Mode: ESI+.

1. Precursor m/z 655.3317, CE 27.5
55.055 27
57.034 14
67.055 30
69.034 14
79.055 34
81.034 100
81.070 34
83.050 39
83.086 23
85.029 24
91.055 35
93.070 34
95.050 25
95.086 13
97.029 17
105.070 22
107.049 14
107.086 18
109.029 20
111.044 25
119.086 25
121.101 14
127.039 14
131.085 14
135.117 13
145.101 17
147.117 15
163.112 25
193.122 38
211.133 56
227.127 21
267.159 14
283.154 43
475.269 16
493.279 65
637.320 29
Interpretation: Best ion formula, uncertain: C33H51O13+.
Assigned peaks: 493.279: C27H41O8+ | 475.269: C27H39O7+ | 283.154: C15H23O5+ | 267.159: C15H23O4+ | 227.127: C12H19O4+ | 211.133: C12H19O3+ | 193.122: C12H17O2+ | 163.112: C11H15O+ | 147.117: C11H15+ | 145.101: C11H13+ | 135.117: C10H15+ | 131.085: C10H11+ | 127.039: C6H7O3+ | 121.101: C9H13+ | 119.086: C9H11+ | 111.044: C6H7O2+ | 109.029: C6H5O2+ | 107.086: C8H11+ | 107.049: C7H7O+ | 105.070: C8H9+ | 97.029: C5H5O2+ | 95.086: C7H11+ | 95.050: C6H7O+ | 93.070: C7H9+ | 91.055: C7H7+ | 85.029: C4H5O2+ | 83.086: C6H11+ | 83.050: C5H7O+ | 81.070: C6H9+ | 81.034: C5H5O+ | 79.055: C6H7+ | 69.034: C4H5O+ | 67.055: C5H7+ | 57.034: C3H5O+ | 55.055: C4H7+

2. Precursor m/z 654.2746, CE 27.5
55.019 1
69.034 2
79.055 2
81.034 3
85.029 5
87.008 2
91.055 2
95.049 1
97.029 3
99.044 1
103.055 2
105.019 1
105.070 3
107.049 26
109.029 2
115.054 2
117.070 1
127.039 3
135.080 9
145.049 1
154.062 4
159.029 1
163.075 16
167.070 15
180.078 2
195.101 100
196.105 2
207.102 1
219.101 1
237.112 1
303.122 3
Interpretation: Candidate ion formulas, none certain: C31H44NO14+ 0.73. Top candidate: [M+NH4]+ of C31H40O14. Under C31H44NO14+: peaks explained: 195.101 C11H15O3+, 167.070 C9H11O3+, 163.075 C10H11O2+, 135.080 C9H11O+, 107.049 C7H7O+, 85.029 C4H5O2+.

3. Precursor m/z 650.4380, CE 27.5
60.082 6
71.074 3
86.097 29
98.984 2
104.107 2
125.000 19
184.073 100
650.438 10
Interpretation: Probably PC 25:1;O, C33H65NO9P, as [M]+.
Assigned peaks: 650.438: precursor | 184.073: C5H15NO4P+ | 125.000: C2H6O4P+ | 86.097: C5H12N+ | 60.082: C3H10N+

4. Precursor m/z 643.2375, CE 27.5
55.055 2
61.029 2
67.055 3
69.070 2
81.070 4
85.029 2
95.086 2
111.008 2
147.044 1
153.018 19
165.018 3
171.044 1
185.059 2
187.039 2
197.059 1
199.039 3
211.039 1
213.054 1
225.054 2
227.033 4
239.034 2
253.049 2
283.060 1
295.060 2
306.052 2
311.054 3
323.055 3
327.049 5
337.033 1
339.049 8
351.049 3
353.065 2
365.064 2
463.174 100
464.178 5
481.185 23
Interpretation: C33H39O13+; most likely C33H38O13 as [M+H]+. No structure assigned.
Assigned peaks: 481.185: C27H29O8+ | 463.174: C27H27O7+ | 339.049: C18H11O7+ | 327.049: C17H11O7+ | 227.033: C13H7O4+ | 153.018: C7H5O4+ | 81.070: C6H9+

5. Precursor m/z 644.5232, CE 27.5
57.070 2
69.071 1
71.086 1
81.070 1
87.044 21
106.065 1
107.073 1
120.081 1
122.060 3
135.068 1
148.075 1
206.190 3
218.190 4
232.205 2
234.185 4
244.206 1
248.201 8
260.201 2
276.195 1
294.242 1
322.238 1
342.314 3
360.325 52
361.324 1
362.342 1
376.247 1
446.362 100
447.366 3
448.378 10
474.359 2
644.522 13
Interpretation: Candidate ion formulas, none certain: C40H70NO5+ 0.84. Top candidate: [M+NH4]+ of C40H66O5. Under C40H70NO5+: assigned ions: 448.378 C28H50NO3+, 446.362 C28H48NO3+, 360.325 C24H42NO+, 248.201 C16H26NO+, 234.185 C15H24NO+, 87.044 C4H7O2+.

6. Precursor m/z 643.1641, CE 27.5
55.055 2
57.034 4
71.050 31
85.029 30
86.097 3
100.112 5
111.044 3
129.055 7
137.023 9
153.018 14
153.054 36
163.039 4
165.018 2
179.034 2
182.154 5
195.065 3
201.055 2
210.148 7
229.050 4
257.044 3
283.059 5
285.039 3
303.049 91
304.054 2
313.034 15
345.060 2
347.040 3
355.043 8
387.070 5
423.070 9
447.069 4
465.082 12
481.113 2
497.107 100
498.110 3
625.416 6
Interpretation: Losses from the precursor: C6H10O4 to 497.107. By mass alone: 129.055 C6H9O3+, 100.112 C6H14N+, 85.029 C4H5O2+, 71.050 C4H7O+.

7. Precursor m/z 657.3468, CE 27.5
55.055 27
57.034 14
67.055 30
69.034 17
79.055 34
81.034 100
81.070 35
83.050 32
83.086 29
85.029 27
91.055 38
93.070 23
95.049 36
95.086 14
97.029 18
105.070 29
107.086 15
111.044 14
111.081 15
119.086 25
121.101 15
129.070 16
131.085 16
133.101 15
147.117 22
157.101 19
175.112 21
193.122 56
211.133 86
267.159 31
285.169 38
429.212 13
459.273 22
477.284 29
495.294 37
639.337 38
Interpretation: C33H53O13+; most likely C33H52O13 as [M+H]+. No structure assigned.
Assigned peaks: 639.337: C33H51O12+ (H2O lost) | 495.294: C27H43O8+ | 477.284: C27H41O7+ | 459.273: C27H39O6+ | 429.212: C21H33O9+ | 285.169: C15H25O5+ | 267.159: C15H23O4+ | 211.133: C12H19O3+ | 193.122: C12H17O2+ | 175.112: C12H15O+ | 157.101: C12H13+ | 147.117: C11H15+ | 133.101: C10H13+ | 131.085: C10H11+ | 129.070: C10H9+ | 121.101: C9H13+ | 119.086: C9H11+ | 111.081: C7H11O+ | 111.044: C6H7O2+ | 107.086: C8H11+ | 105.070: C8H9+ | 97.029: C5H5O2+ | 95.086: C7H11+ | 95.049: C6H7O+ | 93.070: C7H9+ | 91.055: C7H7+ | 85.029: C4H5O2+ | 83.086: C6H11+ | 83.050: C5H7O+ | 81.070: C6H9+ | 81.034: C5H5O+ | 79.055: C6H7+ | 69.034: C4H5O+ | 67.055: C5H7+ | 57.034: C3H5O+ | 55.055: C4H7+

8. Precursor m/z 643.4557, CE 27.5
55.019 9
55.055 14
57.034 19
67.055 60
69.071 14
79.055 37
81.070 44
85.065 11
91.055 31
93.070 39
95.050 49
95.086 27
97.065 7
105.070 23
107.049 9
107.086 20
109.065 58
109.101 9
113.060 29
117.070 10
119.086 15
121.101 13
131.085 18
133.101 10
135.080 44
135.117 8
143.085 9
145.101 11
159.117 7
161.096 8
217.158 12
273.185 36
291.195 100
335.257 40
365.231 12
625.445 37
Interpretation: Best ion formula, uncertain: C39H63O7+.
Assigned peaks: 625.445: C39H61O6+ (H2O lost) | 365.231: C21H33O5+ | 335.257: C21H35O3+ | 291.195: C18H27O3+ | 273.185: C18H25O2+ | 217.158: C15H21O+ | 161.096: C11H13O+ | 159.117: C12H15+ | 145.101: C11H13+ | 143.085: C11H11+ | 135.117: C10H15+ | 135.080: C9H11O+ | 133.101: C10H13+ | 131.085: C10H11+ | 121.101: C9H13+ | 119.086: C9H11+ | 117.070: C9H9+ | 113.060: C6H9O2+ | 109.101: C8H13+ | 109.065: C7H9O+ | 107.086: C8H11+ | 107.049: C7H7O+ | 105.070: C8H9+ | 97.065: C6H9O+ | 95.086: C7H11+ | 95.050: C6H7O+ | 93.070: C7H9+ | 91.055: C7H7+ | 85.065: C5H9O+ | 81.070: C6H9+ | 79.055: C6H7+ | 69.071: C5H9+ | 67.055: C5H7+ | 57.034: C3H5O+ | 55.055: C4H7+ | 55.019: C3H3O+

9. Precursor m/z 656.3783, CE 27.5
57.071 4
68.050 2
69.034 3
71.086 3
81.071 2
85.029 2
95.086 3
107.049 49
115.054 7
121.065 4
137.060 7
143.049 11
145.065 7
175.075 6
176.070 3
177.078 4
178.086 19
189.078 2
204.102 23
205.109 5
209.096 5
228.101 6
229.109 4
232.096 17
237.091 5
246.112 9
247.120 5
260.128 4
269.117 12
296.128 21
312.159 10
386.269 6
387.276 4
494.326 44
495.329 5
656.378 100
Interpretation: Losses from the precursor: C6H10O5 to 494.326. Candidate ion formulas, none certain: C37H54NO9+ 0.66. Under C37H54NO9+: assigned ions: 494.326 C31H44NO4+, 387.276 C21H39O6+, 386.269 C24H36NO3+, 312.159 C19H22NO3+, 296.128 C18H18NO3+, 269.117 C17H17O3+, 260.128 C15H18NO3+, 246.112 C14H16NO3+, 237.091 C16H13O2+, 232.096 C13H14NO3+, 228.101 C14H14NO2+, 209.096 C15H13O+, 204.102 C12H14NO2+, 178.086 C10H12NO2+, 176.070 C10H10NO2+, 175.075 C11H11O2+, 145.065 C10H9O+, 143.049 C10H7O+, 137.060 C8H9O2+, 121.065 C8H9O+, 115.054 C9H7+, 107.049 C7H7O+, 95.086 C7H11+, 85.029 C4H5O2+, 81.071 C6H9+, 71.086 C5H11+, 69.034 C4H5O+, 57.071 C4H9+.

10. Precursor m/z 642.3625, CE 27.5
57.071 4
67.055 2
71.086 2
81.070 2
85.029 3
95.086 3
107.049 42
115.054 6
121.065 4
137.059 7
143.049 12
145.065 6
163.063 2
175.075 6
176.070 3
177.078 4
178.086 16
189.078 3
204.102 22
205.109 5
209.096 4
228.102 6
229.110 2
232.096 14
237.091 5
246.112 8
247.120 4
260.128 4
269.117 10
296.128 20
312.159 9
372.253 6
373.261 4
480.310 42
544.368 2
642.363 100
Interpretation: Losses from the precursor: C6H10O5 to 480.310. Candidate ion formulas, none certain: C36H52NO9+ 0.65. Under C36H52NO9+: fragments: 480.310 C30H42NO4+, 372.253 C23H34NO3+, 312.159 C19H22NO3+, 296.128 C18H18NO3+, 269.117 C17H17O3+, 260.128 C15H18NO3+, 246.112 C14H16NO3+, 237.091 C16H13O2+, 232.096 C13H14NO3+, 228.102 C14H14NO2+, 209.096 C15H13O+, 204.102 C12H14NO2+, 178.086 C10H12NO2+, 176.070 C10H10NO2+, 175.075 C11H11O2+, 145.065 C10H9O+, 143.049 C10H7O+, 137.059 C8H9O2+, 121.065 C8H9O+, 115.054 C9H7+, 107.049 C7H7O+, 95.086 C7H11+, 85.029 C4H5O2+, 81.070 C6H9+, 71.086 C5H11+, 67.055 C5H7+, 57.071 C4H9+.

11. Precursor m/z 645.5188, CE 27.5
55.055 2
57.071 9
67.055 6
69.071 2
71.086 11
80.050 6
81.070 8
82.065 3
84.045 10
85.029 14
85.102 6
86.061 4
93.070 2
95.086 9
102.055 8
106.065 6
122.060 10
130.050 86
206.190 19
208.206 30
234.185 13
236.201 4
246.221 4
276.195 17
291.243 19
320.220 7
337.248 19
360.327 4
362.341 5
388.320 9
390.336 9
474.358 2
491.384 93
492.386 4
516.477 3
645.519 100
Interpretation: By mass alone: 130.050 C5H8NO3+, 122.060 C7H8NO+, 106.065 C7H8N+, 102.055 C4H8NO2+, 95.086 C7H11+, 85.102 C6H13+, 85.029 C4H5O2+, 84.045 C4H6NO+, 81.070 C6H9+, 80.050 C5H6N+, 71.086 C5H11+, 67.055 C5H7+.

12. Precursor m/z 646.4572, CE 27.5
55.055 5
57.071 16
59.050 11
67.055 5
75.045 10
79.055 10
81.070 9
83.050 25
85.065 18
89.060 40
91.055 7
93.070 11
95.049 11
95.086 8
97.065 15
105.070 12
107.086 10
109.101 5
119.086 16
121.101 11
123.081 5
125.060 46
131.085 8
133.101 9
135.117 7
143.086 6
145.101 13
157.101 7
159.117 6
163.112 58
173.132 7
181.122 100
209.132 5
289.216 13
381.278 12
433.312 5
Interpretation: By mass alone: 159.117 C12H15+, 157.101 C12H13+, 145.101 C11H13+, 143.086 C11H11+, 135.117 C10H15+, 133.101 C10H13+, 131.085 C10H11+, 125.060 C7H9O2+, 123.081 C8H11O+, 121.101 C9H13+, 119.086 C9H11+, 109.101 C8H13+, 107.086 C8H11+, 105.070 C8H9+, 97.065 C6H9O+, 95.086 C7H11+, 95.049 C6H7O+, 93.070 C7H9+, 91.055 C7H7+, 89.060 C4H9O2+, 85.065 C5H9O+, 83.050 C5H7O+, 81.070 C6H9+, 79.055 C6H7+, 75.045 C3H7O2+. Often a marker: 89.060 (polyethylene glycol unit); isomers are possible. Candidate ion formulas, none certain: C40H60N3O4+ 0.20.

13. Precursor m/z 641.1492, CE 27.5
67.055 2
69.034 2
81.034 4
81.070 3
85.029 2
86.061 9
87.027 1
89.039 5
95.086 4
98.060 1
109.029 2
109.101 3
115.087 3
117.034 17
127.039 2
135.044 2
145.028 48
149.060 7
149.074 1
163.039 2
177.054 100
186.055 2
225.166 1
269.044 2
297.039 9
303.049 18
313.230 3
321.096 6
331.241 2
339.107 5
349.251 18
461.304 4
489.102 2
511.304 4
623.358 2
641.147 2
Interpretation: Tentatively Quercetin-3-O-(6"-feruloyl)-.beta.-galactopyranoside, COc1cc(C=CC(=O)OCC2OC(Oc3c(-c4ccc(O)c(O)c4)oc4cc(O)cc(O)c4c3=O)C(O)C(O)C2O)ccc1O or a related isomer (C31H28O15, [M+H]+). Likely class: Flavonoids.
Candidates for C31H28O15 [M+H]+, with the chance of each: Quercetin-3-O-(6"-feruloyl)-.beta.-galactopyranoside, COc1cc(C=CC(=O)OCC2OC(Oc3c(-c4ccc(O)c(O)c4)oc4cc(O)cc(O)c4c3=O)C(O)C(O)C2O)ccc1O 15% | something else 85%
Assigned peaks: 641.147: precursor | 339.107: C16H19O8+ | 321.096: C16H17O7+ | 303.049: C15H11O7+ | 297.039: C16H9O6+ | 177.054: C10H9O3+ | 149.060: C9H9O2+ | 145.028: C9H5O2+ | 117.034: C8H5O+ | 89.039: C7H5+

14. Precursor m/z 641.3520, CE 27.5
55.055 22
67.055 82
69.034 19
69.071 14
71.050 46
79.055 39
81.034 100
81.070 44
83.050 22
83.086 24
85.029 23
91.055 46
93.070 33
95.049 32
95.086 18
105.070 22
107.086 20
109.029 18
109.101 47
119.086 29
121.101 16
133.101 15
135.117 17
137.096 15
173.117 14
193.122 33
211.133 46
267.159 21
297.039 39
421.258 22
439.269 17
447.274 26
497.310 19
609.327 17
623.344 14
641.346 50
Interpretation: Best ion formula, uncertain: C33H53O12+.
Assigned peaks: 623.344: C33H51O11+ (H2O lost) | 609.327: C32H49O11+ (CH4O lost) | 497.310: C27H45O8+ | 447.274: C26H39O6+ | 439.269: C24H39O7+ | 421.258: C24H37O6+ | 297.039: C16H9O6+ | 267.159: C15H23O4+ | 211.133: C12H19O3+ | 193.122: C12H17O2+ | 173.117: C9H17O3+ | 137.096: C9H13O+ | 135.117: C10H15+ | 133.101: C10H13+ | 121.101: C9H13+ | 119.086: C9H11+ | 109.101: C8H13+ | 109.029: C6H5O2+ | 107.086: C8H11+ | 105.070: C8H9+ | 95.086: C7H11+ | 95.049: C6H7O+ | 93.070: C7H9+ | 91.055: C7H7+ | 85.029: C4H5O2+ | 83.086: C6H11+ | 83.050: C5H7O+ | 81.070: C6H9+ | 81.034: C5H5O+ | 79.055: C6H7+ | 71.050: C4H7O+ | 69.071: C5H9+ | 69.034: C4H5O+ | 67.055: C5H7+ | 55.055: C4H7+

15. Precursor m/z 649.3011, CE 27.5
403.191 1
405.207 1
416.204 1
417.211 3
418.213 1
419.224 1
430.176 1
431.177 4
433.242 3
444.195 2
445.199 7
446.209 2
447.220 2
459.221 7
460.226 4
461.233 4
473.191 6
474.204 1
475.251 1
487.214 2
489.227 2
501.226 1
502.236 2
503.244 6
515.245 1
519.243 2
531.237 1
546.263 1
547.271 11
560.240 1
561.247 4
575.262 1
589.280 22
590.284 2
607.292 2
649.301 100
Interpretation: Losses from the precursor: C2H4O2 to 589.280, C6H10O4 to 503.244.

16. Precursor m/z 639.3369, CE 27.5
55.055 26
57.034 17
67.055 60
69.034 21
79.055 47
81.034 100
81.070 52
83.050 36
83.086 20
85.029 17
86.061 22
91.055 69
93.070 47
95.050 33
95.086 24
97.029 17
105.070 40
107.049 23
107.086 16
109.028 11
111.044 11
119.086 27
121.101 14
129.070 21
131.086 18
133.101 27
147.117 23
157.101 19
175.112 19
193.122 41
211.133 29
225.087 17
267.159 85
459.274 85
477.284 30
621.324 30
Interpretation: Best ion formula, uncertain: C33H51O12+.
Assigned peaks: 477.284: C27H41O7+ | 459.274: C27H39O6+ | 267.159: C15H23O4+ | 211.133: C12H19O3+ | 193.122: C12H17O2+ | 175.112: C12H15O+ | 157.101: C12H13+ | 147.117: C11H15+ | 133.101: C10H13+ | 131.086: C10H11+ | 129.070: C10H9+ | 121.101: C9H13+ | 119.086: C9H11+ | 111.044: C6H7O2+ | 109.028: C6H5O2+ | 107.086: C8H11+ | 107.049: C7H7O+ | 105.070: C8H9+ | 97.029: C5H5O2+ | 95.086: C7H11+ | 95.050: C6H7O+ | 93.070: C7H9+ | 91.055: C7H7+ | 85.029: C4H5O2+ | 83.086: C6H11+ | 83.050: C5H7O+ | 81.070: C6H9+ | 81.034: C5H5O+ | 79.055: C6H7+ | 69.034: C4H5O+ | 67.055: C5H7+ | 57.034: C3H5O+ | 55.055: C4H7+

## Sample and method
Source given for the study: Houttuynia cordata
Mass spectrometer: Q Exactive
Study: Reference metabolome of Houttuynia cordata, several tissues, redundant spectra removed
